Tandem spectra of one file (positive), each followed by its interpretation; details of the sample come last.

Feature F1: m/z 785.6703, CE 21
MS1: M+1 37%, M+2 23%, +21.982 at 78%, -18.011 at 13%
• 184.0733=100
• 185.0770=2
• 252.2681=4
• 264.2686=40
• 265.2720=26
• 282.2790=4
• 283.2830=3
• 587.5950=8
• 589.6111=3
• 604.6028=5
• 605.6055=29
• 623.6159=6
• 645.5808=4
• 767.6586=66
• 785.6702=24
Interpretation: Precursor loses H2O to 767.6586, C6H12O6 to 605.6055. RT = 492 s

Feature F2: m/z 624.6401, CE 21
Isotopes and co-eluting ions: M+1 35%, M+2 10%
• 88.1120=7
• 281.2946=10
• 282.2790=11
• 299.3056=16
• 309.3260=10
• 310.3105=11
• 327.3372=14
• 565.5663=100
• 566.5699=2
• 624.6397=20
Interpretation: Formula candidates: C39H82N3O2+, score 0.74. Under C39H82N3O2+: fragments: 565.5663 C36H73N2O2+, 327.3372 C20H43N2O+, 310.3105 C20H40NO+, 309.3260 C20H41N2+, 299.3056 C18H39N2O+, 282.2790 C18H36NO+, 281.2946 C18H37N2+, 88.1120 C5H14N+. Precursor loses C3H9N to 565.5663. RT = 492 s

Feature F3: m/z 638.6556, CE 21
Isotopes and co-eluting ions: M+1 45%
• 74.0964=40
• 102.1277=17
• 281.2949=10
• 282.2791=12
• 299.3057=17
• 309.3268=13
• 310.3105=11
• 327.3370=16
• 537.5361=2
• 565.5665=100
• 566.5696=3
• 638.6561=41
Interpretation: Formula candidates: C40H84N3O2+, score 0.65. Under C40H84N3O2+: fragment formulas: 565.5665 C36H73N2O2+, 327.3370 C20H43N2O+, 310.3105 C20H40NO+, 309.3268 C20H41N2+, 299.3057 C18H39N2O+, 282.2791 C18H36NO+, 281.2949 C18H37N2+, 102.1277 C6H16N+, 74.0964 C4H12N+. RT = 492 s

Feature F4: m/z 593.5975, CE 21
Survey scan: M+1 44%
• 309.3265=26 "C20H41N2+"
• 310.3105=45 "C20H40NO+"
• 311.3136=1
• 327.3371=38 "C20H43N2O+"
• 337.3582=1
• 338.3418=1
• 575.5884=1
• 593.5978=100 "C38H77N2O2+ (precursor)"
Interpretation: Tentatively CCCCCCCCCCCCCCCCCC(=O)NCCNC(=O)CCCCCCCCCCCCCCCCC or a related isomer (C38H76N2O2, [M+H]+). Class: Fatty Acyls. RT = 492 s.
Ranked candidates for C38H76N2O2 [M+H]+: CCCCCCCCCCCCCCCCCC(=O)NCCNC(=O)CCCCCCCCCCCCCCCCC 0.44; other 0.56

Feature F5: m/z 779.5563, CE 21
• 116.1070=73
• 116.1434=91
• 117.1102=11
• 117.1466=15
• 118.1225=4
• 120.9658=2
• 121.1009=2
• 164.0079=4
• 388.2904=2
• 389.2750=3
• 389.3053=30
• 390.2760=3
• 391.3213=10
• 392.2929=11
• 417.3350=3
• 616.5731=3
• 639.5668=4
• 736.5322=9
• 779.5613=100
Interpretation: Unknown. The spectrum may be mixed. RT = 493 s

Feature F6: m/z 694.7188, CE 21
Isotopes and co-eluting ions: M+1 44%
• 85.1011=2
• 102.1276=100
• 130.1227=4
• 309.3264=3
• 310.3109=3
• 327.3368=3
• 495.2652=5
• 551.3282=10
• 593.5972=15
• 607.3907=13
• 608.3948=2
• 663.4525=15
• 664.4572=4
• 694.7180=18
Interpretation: Formula candidates: C44H92N3O2+, score 0.29. RT = 493 s

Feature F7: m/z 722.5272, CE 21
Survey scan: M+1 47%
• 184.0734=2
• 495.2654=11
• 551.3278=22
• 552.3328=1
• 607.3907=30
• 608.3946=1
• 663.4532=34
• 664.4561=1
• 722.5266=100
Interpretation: Formula candidates: C45H73NO4P+, score 0.39. Precursor loses C3H9N to 663.4532. RT = 495 s

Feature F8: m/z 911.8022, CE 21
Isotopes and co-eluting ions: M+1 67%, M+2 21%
• 102.1277=33 "C6H16N+"
• 252.2686=5 "C17H34N+"
• 264.2686=94 "C18H34N+"
• 265.2727=3
• 282.2791=8 "C18H36NO+"
• 600.6074=4 "C41H78NO+"
• 612.6075=26
• 613.6094=3
• 614.6219=5 "C42H80NO+"
• 630.6180=60 "C42H80NO2+"
• 631.6221=4
• 648.6279=7 "C42H82NO3+"
• 775.5427=6
• 776.5501=3
• 792.6708=100
• 793.6732=10
• 810.6817=84 "C48H92NO8+"
• 811.6855=6
• 911.8013=12 "C54H107N2O8+ (precursor)"
Interpretation: Ion formula probably C54H107N2O8+. RT = 495 s

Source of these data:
Species: Homo sapiens; human cytomegalovirus
MS platform: Thermo Orbitrap Exploris 240
Time: 72 hours post infection
Material: cultured primary fibroblast cells
Treatment: HCMV infection with vehicle (water)
Strain: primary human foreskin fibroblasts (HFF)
Method: positive mode, reversed phase C18
Sample: dna synthesis inhibtor: H20 Time
Project: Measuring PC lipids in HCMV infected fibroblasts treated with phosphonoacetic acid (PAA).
